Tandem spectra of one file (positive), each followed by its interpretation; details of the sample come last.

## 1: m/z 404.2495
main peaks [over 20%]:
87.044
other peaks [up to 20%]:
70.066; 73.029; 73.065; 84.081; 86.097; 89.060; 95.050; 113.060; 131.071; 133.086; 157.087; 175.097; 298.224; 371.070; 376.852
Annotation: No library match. No formula scored well. Fragments with one fitting formula: 113.060 C6H9O2+, 89.060 C4H9O2+, 87.044 C4H7O2+. tR 2.4 min.

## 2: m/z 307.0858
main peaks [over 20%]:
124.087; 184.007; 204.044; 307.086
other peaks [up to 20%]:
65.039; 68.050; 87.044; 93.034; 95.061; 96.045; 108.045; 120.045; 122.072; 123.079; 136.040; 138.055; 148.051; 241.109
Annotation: [M+H]+ of C13H14N4O3S, probably Cc1cc(C)nc(NS(=O)(=O)c2ccc(NC=O)cc2)n1. Class: Benzene and substituted derivatives. Estimated probability 0.73. tR 2.4 min.
Structure candidates for C13H14N4O3S [M+H]+, most likely first: Cc1cc(C)nc(NS(=O)(=O)c2ccc(NC=O)cc2)n1 (73%); something else (27%)

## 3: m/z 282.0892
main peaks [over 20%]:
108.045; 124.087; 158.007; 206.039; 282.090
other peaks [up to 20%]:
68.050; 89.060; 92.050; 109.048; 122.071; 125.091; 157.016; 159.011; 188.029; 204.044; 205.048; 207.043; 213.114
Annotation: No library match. No formula scored well. Fragments with one fitting formula: 122.071 C6H8N3+, 68.050 C4H6N+. tR 2.4 min.

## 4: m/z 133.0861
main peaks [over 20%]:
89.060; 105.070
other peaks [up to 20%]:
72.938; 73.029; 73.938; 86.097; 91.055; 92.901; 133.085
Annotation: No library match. No formula scored well. Fragments with one fitting formula: 89.060 C4H9O2+. Commonly read as 89.060 (polyethylene glycol unit), though other structures fit. tR 2.4 min.

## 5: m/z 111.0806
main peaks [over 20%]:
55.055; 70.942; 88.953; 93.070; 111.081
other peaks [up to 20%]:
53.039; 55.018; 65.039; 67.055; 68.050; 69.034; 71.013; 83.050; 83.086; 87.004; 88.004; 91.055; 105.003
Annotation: Best ion formula, uncertain: C7H11O+. tR 2.4 min.

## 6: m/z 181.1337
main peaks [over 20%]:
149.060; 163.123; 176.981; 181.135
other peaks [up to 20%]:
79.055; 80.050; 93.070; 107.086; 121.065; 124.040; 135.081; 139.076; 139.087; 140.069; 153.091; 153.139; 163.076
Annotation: Assigned ions: 163.123 C10H15N2+, 121.065 C8H9O+. C10H17N2O+; most likely C10H16N2O as [M+H]+. No structure assigned. Estimated probability 0.89. tR 2.4 min.

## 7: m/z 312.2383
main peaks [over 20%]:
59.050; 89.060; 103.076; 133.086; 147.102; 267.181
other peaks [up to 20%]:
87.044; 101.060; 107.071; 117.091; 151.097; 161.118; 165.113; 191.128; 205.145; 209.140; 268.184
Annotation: C14H34NO6+; most likely C14H30O6 as [M+NH4]+. No structure assigned. This scan alone may not settle the call. Estimated probability 0.77. tR 2.4 min.

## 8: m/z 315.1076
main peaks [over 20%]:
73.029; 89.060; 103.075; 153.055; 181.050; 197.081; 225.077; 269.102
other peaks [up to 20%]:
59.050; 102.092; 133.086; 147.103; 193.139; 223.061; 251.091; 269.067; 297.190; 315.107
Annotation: Best ion formula, uncertain: C14H19O8+. This scan alone may not settle the call. Estimated probability 0.69. tR 2.4 min.

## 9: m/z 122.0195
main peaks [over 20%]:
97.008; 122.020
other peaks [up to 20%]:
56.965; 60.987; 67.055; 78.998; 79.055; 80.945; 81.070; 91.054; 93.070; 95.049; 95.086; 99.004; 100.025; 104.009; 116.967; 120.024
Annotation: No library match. No formula scored well. Mass differences fit H2O to 104.009. tR 2.4 min.

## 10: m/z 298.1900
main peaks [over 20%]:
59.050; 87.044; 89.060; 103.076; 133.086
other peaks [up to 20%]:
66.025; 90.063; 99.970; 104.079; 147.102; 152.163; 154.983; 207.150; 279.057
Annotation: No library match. No formula scored well. Fragments with one fitting formula: 89.060 C4H9O2+, 87.044 C4H7O2+, 59.050 C3H7O+. Commonly read as 89.060 (polyethylene glycol unit), though other structures fit. tR 2.5 min.

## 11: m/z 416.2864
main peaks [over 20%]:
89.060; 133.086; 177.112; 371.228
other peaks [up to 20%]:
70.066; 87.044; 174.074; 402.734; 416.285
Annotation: Assigned ions: 133.086 C6H13O3+, 89.060 C4H9O2+. C18H42NO9+; most likely C18H38O9 as [M+NH4]+. No structure assigned. Class: Organooxygen compounds. Estimated probability 0.83. tR 2.5 min.
Structure candidates for C18H38O9 [M+NH4]+, most likely first: 3,6,9,12,15,18,21,24-octaoxahexacosan-1-ol, CCOCCOCCOCCOCCOCCOCCOCCOCCO (41%); something else (59%)

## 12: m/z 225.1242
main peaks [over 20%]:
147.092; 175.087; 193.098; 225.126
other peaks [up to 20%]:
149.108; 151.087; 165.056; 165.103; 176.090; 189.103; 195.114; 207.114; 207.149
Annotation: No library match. Tentative formulas, best first: C11H17N2O3+ 0.89. The first would be C11H16N2O3 as [M+H]+. Assuming C11H17N2O3+: assigned ions: 193.098 C10H13N2O2+, 175.087 C10H11N2O+, 147.092 C9H11N2+. Mass differences fit CH4O to 193.098. tR 2.5 min.

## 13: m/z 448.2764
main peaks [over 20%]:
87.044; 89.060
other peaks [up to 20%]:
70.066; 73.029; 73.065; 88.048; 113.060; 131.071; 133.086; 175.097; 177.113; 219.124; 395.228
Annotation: Main product ions: 131.071 C6H11O3+, 89.060 C4H9O2+, 87.044 C4H7O2+. Best ion formula, uncertain: C18H42NO11+. Estimated probability 0.66. tR 2.5 min.

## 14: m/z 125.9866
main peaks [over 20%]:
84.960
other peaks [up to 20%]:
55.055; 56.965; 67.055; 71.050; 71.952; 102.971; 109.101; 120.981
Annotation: Probably not a sample metabolite as such: calcium adduct ion, CaC3H4NO2+. Estimated probability 0.65. tR 2.6 min.

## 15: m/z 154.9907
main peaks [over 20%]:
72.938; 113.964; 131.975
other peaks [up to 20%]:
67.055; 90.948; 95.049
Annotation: Likely inorganic or metal-containing ion. Estimated probability 0.80. tR 2.6 min.

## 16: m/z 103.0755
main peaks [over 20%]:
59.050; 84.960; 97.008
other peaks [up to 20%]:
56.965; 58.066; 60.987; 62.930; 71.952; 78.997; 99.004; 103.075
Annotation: The ion is C5H11O2+. Much of the strong signal is not assigned to this ion. tR 2.6 min.

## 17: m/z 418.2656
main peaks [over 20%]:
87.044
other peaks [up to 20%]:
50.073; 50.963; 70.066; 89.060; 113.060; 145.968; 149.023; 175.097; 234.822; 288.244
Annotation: C17H40NO10+; most likely C17H36O10 as [M+NH4]+. No structure assigned. This scan alone may not settle the call. Estimated probability 0.72. tR 2.6 min.
Structure candidates for C17H36O10 [M+NH4]+, most likely first: COC(O)COCCOCCOCCOCCOCCOCCOCCO (12%); something else (88%)

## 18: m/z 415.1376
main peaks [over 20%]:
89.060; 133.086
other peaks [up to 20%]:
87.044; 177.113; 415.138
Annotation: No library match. Tentative formulas, best first: C20H24NaO8+ 0.33; C22H23O8+ 0.29. Fragments with one fitting formula: 89.060 C4H9O2+. Commonly read as 89.060 (polyethylene glycol unit), though other structures fit. tR 2.6 min.

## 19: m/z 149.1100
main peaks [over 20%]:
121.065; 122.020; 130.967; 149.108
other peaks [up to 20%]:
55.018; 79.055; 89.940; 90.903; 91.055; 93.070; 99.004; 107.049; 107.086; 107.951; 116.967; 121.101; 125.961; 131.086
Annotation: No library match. No formula scored well. tR 2.6 min.

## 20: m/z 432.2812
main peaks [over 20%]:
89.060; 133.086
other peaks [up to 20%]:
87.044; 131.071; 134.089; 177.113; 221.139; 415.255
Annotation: [M+NH4]+ of C18H38O10, probably Nonaethylene glycol, OCCOCCOCCOCCOCCOCCOCCOCCOCCO. Estimated probability 0.88. tR 2.6 min.
Structure candidates for C18H38O10 [M+NH4]+, most likely first: Nonaethylene glycol, OCCOCCOCCOCCOCCOCCOCCOCCOCCO (88%); something else (12%)

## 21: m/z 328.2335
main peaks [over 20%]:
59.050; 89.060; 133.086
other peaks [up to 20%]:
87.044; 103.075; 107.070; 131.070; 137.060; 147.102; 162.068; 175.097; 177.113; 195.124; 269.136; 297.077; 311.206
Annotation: Fragment formulas: 133.086 C6H13O3+, 89.060 C4H9O2+, 59.050 C3H7O+. [M+NH4]+ of C14H30O7; best candidate, uncertain: COCCOCCOCCOCCOCCOCCOC. Class: Organooxygen compounds. Estimated probability 0.58. tR 2.6 min.
Structure candidates for C14H30O7 [M+NH4]+, most likely first: COCCOCCOCCOCCOCCOCCOC (58%); something else (42%)

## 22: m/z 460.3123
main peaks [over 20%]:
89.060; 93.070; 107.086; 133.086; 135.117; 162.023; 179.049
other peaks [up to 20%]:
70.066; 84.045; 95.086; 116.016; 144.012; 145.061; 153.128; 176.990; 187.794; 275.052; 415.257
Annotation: C20H46NO10+; most likely C20H42O10 as [M+NH4]+. No structure assigned. Class: Organooxygen compounds. This scan alone may not settle the call. Estimated probability 0.76. tR 2.6 min.
Structure candidates for C20H42O10 [M+NH4]+, most likely first: PEG-10EO, CCOCCOCCOCCOCCOCCOCCOCCOCCOCCO (29%); OCCOCCOCCOCCOCCCCOCCOCCOCCOCCO (22%); something else (49%)

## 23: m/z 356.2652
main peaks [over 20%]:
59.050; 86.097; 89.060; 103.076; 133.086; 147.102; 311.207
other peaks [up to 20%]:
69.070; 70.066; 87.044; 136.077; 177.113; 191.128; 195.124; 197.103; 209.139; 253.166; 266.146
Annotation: Best ion formula, uncertain: C16H38NO7+. Class: Organooxygen compounds. Estimated probability 0.70. tR 2.6 min.

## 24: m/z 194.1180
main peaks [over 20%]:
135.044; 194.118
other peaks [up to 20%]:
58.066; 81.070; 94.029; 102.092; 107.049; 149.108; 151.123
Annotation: [M]+ of C11H16NO2; best candidate, uncertain: (4-carboxyphenyl)methyl-trimethylazanium, C[N+](C)(C)Cc1ccc(C(=O)O)cc1. Estimated probability 0.56. tR 2.7 min.
Structure candidates for C11H16NO2 [M]+, most likely first: (4-carboxyphenyl)methyl-trimethylazanium, C[N+](C)(C)Cc1ccc(C(=O)O)cc1 (56%); (3-carboxyphenyl)methyl-trimethylazanium, C[N+](C)(C)Cc1cccc(C(=O)O)c1 (6%); something else (38%)

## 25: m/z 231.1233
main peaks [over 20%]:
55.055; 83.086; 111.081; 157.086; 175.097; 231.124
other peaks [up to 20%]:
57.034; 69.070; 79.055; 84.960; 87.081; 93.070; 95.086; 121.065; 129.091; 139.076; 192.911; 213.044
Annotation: C11H19O5+; most likely C11H18O5 as [M+H]+. No structure assigned. Estimated probability 0.85. tR 2.7 min.
Structure candidates for C11H18O5 [M+H]+, most likely first: 8-(oxiran-2-ylmethoxy)-8-oxooctanoic acid, O=C(O)CCCCCCC(=O)OCC1CO1 (29%); something else (71%)

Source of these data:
Sample origin: Homo sapiens
Acquired on: Q Exactive
This injection: time: 16:00 h; material: saliva; extract: 80% methanol
Data set: SEED - Saliva Dataset
Keywords: saliva, human, SEED
MassIVE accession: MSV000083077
